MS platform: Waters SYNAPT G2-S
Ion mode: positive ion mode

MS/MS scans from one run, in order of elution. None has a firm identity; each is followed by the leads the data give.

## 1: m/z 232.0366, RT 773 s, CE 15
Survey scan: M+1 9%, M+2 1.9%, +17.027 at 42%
≤ 10 %: 104.049 [C7H6N+], 112.074, 115.052, 139.036, 169.921, 172.942
10–50 %: 106.065 [C7H8N+], 135.063
> 50 %: 134.061 [C8H8NO+]
Identity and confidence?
Best ion formula, uncertain: C8H11NO5P+. A better scan would help confirm this. Estimated probability 0.75.
Chance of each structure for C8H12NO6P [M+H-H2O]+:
Pyridoxine phosphate, Cc1ncc(COP(=O)(O)O)c(CO)c1O (26%)
other (74%)

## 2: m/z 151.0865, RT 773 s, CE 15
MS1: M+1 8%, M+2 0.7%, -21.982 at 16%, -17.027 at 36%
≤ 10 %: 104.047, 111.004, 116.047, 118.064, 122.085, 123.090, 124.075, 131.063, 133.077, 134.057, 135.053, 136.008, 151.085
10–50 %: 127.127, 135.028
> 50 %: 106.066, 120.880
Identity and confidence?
The ion is C8H11N2O+. Much of the strong signal is not assigned to this ion.

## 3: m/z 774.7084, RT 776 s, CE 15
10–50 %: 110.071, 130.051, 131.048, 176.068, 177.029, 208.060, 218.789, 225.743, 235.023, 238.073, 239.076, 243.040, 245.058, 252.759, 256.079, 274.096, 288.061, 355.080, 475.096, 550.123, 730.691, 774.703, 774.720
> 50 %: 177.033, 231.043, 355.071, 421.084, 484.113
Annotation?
Fragments with one fitting formula: 130.051 C5H8NO3+, 110.071 C5H8N3+. The spectrum may be mixed.

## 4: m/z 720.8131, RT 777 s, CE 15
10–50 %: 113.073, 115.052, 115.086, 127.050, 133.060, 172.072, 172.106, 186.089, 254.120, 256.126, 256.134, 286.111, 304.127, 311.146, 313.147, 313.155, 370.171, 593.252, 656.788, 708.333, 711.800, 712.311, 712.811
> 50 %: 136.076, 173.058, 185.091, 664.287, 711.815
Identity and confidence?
Fragments with one fitting formula: 136.076 C8H10NO+, 127.050 C5H7N2O2+, 115.086 C5H11N2O+. The spectrum may be mixed.

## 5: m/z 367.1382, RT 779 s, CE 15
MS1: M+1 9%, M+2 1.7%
≤ 10 %: 104.107 [C5H14NO+ choline], 185.076
10–50 %: 125.000 [C2H6O4P+]
> 50 %: 184.073 [C5H15NO4P+ phosphocholine head group]
What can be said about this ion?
[2M+H]+ of C5H14NO4P, probably Phosphocholine, C[N+](C)(C)CCOP(=O)([O-])O. Another ion of the same compound would help confirm this. Estimated probability 0.89.

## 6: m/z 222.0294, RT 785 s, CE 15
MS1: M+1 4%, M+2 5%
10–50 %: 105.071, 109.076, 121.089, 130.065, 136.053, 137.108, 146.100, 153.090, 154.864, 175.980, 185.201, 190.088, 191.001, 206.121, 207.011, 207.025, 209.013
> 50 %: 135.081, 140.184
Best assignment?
Best ion formula, uncertain: C5H14KNO4P+. Another ion of the same compound would help confirm this. Much of the strong signal is not assigned to this ion.

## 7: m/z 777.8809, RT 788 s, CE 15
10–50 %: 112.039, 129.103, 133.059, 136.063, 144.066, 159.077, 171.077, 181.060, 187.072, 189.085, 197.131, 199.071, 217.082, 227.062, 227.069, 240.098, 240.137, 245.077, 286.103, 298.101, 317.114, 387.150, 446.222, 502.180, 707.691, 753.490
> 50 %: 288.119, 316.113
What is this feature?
Fragments with one fitting formula: 144.066 C6H10NO3+, 129.103 C6H13N2O+, 112.039 C5H6NO2+. The spectrum may be mixed.

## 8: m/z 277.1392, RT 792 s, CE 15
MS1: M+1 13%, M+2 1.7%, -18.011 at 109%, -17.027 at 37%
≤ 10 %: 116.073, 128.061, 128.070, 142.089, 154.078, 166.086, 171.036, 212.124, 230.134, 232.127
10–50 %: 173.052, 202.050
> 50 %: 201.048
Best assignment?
Best ion formula, uncertain: C11H21N2O6+. Another ion of the same compound would help confirm this. Much of the strong signal is not assigned to this ion.

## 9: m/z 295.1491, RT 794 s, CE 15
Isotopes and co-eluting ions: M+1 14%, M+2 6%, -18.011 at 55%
≤ 10 %: 199.115
10–50 %: 100.075 [C5H10NO+], 110.061, 112.074, 113.135, 114.054, 115.000, 128.069, 136.062 [C7H8N2O+•], 144.068 [C9H8N2+•], 150.093, 154.088, 158.083, 180.100, 193.094, 193.099, 194.084, 196.096 [C10H14NO3+], 198.113 [C10H16NO3+], 211.107 [C10H15N2O3+], 214.105, 214.111, 215.111, 232.116, 259.129 [C11H19N2O5+], 260.115
> 50 %: 116.071 [C5H10NO2+], 242.102 [C11H16NO5+]
Best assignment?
Best ion formula, uncertain: C11H23N2O7+. A better scan would help confirm this. Estimated probability 0.81.

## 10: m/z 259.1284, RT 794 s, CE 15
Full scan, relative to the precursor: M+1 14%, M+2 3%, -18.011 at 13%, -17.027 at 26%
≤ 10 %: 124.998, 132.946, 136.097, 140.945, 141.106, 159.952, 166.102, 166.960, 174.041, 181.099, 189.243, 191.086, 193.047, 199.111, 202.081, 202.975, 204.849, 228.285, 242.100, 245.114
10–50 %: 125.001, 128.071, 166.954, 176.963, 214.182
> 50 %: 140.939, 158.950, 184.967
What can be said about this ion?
Fragments with one fitting formula: 136.097 C5H14NO3+, 128.071 C6H10NO2+.

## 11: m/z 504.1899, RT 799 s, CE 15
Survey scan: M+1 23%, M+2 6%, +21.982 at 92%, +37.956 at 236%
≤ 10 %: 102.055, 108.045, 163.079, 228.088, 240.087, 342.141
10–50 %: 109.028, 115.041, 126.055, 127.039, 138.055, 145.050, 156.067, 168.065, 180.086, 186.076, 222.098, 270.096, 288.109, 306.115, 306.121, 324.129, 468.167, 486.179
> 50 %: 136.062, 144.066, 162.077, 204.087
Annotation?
Mass differences fit H2O to 486.179, C6H12O6 to 324.129, C12H20O10 to 180.086. Fragments with one fitting formula: 144.066 C6H10NO3+, 126.055 C6H8NO2+, 109.028 C6H5O2+, 102.055 C4H8NO2+.

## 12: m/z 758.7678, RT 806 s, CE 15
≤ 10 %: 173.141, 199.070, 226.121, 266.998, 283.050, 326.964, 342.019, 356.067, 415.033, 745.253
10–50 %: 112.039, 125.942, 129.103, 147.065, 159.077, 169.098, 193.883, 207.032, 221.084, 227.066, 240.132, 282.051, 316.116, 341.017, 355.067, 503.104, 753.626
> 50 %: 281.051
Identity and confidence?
Fragments with one fitting formula: 129.103 C6H13N2O+, 112.039 C5H6NO2+. The spectrum may be mixed.

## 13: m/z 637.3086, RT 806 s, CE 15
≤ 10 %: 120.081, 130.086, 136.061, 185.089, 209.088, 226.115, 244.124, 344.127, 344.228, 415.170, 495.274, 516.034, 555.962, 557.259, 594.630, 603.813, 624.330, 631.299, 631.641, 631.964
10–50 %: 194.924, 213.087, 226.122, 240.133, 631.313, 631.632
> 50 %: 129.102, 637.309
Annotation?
Fragments with one fitting formula: 129.102 C6H13N2O+, 120.081 C8H10N+. The spectrum may be mixed.

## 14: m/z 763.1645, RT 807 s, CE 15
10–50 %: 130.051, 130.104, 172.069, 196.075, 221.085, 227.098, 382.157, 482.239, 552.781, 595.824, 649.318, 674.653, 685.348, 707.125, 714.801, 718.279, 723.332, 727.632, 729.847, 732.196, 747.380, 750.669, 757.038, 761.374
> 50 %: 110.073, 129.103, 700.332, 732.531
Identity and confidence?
Fragments with one fitting formula: 130.051 C5H8NO3+, 129.103 C6H13N2O+. The spectrum may be mixed.

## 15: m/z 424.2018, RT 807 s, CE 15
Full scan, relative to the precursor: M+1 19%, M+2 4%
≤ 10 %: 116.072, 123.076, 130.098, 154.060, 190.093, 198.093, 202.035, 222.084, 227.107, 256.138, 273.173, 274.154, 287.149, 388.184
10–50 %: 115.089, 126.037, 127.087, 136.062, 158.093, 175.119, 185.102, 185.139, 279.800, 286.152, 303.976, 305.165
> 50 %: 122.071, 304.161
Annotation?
Fragments with one fitting formula: 154.060 C6H8N3O2+, 127.087 C6H11N2O+, 122.071 C6H8N3+.

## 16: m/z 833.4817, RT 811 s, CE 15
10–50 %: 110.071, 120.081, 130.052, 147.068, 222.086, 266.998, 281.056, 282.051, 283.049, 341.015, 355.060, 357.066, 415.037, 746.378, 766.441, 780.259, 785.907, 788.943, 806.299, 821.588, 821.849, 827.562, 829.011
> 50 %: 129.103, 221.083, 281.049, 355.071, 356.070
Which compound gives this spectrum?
Fragments with one fitting formula: 129.103 C6H13N2O+, 120.081 C8H10N+, 110.071 C5H8N3+. The spectrum may be mixed.

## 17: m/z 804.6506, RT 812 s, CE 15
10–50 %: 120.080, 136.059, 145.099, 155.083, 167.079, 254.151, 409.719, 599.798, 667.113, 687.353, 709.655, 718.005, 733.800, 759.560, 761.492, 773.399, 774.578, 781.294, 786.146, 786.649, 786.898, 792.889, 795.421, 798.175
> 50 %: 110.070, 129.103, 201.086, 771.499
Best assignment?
Fragments with one fitting formula: 129.103 C6H13N2O+, 110.070 C5H8N3+. The spectrum may be mixed.

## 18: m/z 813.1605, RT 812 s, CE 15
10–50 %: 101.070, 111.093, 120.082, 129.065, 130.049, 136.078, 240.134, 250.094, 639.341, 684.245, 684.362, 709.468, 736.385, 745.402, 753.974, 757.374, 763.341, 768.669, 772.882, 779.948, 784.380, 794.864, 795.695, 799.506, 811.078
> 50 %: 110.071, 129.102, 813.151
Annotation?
Fragments with one fitting formula: 129.065 C5H9N2O2+, 110.071 C5H8N3+, 101.070 C4H9N2O+. The spectrum may be mixed.

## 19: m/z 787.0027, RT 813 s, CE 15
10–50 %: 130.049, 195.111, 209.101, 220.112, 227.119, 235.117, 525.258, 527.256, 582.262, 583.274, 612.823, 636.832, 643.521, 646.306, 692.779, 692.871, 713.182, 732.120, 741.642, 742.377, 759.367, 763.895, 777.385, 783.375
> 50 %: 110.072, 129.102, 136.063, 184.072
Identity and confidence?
Fragments with one fitting formula: 130.049 C5H8NO3+, 129.102 C6H13N2O+. The spectrum may be mixed.
